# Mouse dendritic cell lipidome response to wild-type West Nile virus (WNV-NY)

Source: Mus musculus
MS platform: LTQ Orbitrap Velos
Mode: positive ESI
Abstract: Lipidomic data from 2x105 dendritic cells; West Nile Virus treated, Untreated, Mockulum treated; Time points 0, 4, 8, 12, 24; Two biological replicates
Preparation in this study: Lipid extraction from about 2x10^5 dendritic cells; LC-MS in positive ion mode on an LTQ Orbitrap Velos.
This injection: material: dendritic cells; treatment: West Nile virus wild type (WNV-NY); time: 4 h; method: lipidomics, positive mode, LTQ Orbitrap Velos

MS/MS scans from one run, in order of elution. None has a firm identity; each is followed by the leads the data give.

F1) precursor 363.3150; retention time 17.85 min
large [above 20% of base peak]: 133.087, 195.125 [C8H19O5+]
small [below 20%]: 97.102 [C7H13+], 107.072 [C4H11O3+], 149.025, 151.098 [C6H15O4+], 177.114
Assignment: C20H43O5+; most likely C20H42O5 as [M+H]+. No structure assigned. Estimated probability 0.98.
Structure candidates for C20H42O5 [M+H]+, most likely first: 3,6,9,12-Tetraoxatetracosan-1-ol, CCCCCCCCCCCCOCCOCCOCCOCCO: 30%; 2-[2-[2-[2-(10-methylundecoxy)ethoxy]ethoxy]ethoxy]ethanol, CC(C)CCCCCCCCCOCCOCCOCCOCCO: 4%; something else: 66%

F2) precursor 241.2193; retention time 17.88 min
large [above 20% of base peak]: 95.087 [C7H11+], 109.103 [C8H13+], 121.103 [C9H13+], 135.118, 149.134, 157.103, 171.119, 185.135, 191.182 [C14H23+ loss of CH6O2], 209.192 [C14H25O+ loss of CH4O]
Assignment: C15H29O2+; most likely C15H28O2 as [M+H]+. No structure assigned. Estimated probability 0.72.

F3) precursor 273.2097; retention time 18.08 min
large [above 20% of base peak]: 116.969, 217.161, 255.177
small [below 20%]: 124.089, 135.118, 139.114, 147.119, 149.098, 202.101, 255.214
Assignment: Low-mass fragments fit 139.114 C9H15O+. No formula scored well. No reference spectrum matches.
